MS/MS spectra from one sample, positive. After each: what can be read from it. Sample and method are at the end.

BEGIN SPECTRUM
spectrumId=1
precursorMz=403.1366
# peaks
105.034 (I=0.07)[C7H5O+] 113.960 (I=0.14)
147.075 (I=0.09) 149.057 (I=1.00)[C7H10NaO2+]
150.053 (I=0.13) 157.008 (I=0.08)
159.115 (I=0.07) 163.071 (I=0.18)[C8H12NaO2+]
187.093 (I=0.07)[C7H16NaO4+] 193.918 (I=0.12)
211.138 (I=0.07) 211.921 (I=0.19)
229.942 (I=0.17) 231.189 (I=0.08)
235.150 (I=0.08) 255.018 (I=0.07)
257.084 (I=0.08) 259.131 (I=0.16)
277.144 (I=0.09)[C16H21O4+] 302.182 (I=0.12)
305.135 (I=0.09) 323.130 (I=0.07)
343.655 (I=0.08) 375.118 (I=0.09)
380.116 (I=0.10) 401.205 (I=0.08)
401.258 (I=0.07) 401.378 (I=0.08)
END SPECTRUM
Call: Tentative composition C19H24NaO8+. Elutes at 4.1 min.

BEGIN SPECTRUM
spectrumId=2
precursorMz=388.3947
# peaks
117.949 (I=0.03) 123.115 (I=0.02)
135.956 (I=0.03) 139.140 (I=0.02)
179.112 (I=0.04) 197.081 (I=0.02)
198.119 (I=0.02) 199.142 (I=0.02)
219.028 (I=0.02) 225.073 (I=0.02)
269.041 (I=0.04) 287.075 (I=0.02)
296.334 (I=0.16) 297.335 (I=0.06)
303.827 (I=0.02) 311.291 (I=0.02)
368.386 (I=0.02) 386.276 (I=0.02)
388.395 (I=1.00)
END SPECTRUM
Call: Tentative composition C27H50N+. Elutes at 6.2 min.

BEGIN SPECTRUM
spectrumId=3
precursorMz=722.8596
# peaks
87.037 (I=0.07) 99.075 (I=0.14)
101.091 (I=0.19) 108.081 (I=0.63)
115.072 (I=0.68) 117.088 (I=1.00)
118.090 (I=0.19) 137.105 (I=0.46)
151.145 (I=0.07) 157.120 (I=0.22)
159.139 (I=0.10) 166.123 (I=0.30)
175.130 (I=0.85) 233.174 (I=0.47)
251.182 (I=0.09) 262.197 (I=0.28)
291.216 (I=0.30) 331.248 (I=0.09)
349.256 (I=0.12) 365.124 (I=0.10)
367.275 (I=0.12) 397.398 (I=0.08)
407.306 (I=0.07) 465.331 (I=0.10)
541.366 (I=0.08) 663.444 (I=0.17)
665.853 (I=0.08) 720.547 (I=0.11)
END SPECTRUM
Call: Small ions: 166.123 C10H16NO+, 159.139 C9H19O2+, 108.081 C7H10N+. Elutes at 6.2 min.

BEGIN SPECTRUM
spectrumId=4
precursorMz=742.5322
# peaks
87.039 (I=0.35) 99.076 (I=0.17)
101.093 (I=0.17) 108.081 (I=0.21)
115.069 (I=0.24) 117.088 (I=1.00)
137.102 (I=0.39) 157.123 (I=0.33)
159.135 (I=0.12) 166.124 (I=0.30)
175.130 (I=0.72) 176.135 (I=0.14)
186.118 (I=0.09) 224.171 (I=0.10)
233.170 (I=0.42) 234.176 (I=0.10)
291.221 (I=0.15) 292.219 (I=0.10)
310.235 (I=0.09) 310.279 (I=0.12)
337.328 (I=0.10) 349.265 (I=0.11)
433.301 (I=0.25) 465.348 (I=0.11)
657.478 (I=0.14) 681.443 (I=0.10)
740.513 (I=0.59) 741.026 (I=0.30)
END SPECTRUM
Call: Small ions: 157.123 C9H17O2+, 108.081 C7H10N+. Elutes at 6.9 min.

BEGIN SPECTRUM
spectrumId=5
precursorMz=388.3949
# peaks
90.973 (I=0.04) 91.051 (I=0.10)
111.140 (I=0.03) 115.961 (I=0.02)
130.995 (I=0.02) 147.116 (I=0.02)[C11H15+]
176.978 (I=0.02) 211.879 (I=0.03)
226.959 (I=0.02) 230.892 (I=0.02)
245.942 (I=0.02) 269.947 (I=0.02)
276.795 (I=0.02) 296.328 (I=0.24)[C20H42N+]
297.336 (I=0.11) 327.903 (I=0.02)
333.874 (I=0.02) 342.335 (I=0.02)
345.829 (I=0.02) 350.080 (I=0.02)
351.974 (I=0.02) 368.032 (I=0.02)
368.285 (I=0.02) 368.390 (I=0.04)
378.000 (I=0.02) 386.252 (I=0.02)
386.411 (I=0.03) 388.394 (I=1.00)[C27H50N+ (precursor)]
END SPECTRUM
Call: [M]+ of C27H50N; a weak lead is N-Benzyldimethylstearyl ammonium, CCCCCCCCCCCCCCCCCC[N+](C)(C)Cc1ccccc1 or something close to it. Elutes at 7.5 min.
Possible structures for C27H50N [M]+ (probability): N-Benzyldimethylstearyl ammonium, CCCCCCCCCCCCCCCCCC[N+](C)(C)Cc1ccccc1 (0.58); benzyl-methyl-octyl-undecylazanium, CCCCCCCCCCC[N+](C)(CCCCCCCC)Cc1ccccc1 (0.05); none of these (0.37)

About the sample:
Organism: Homo sapiens
Instrument: maXis
Sample: clinical group: healthy; material: skin
Project: DrugMetabolism
MassIVE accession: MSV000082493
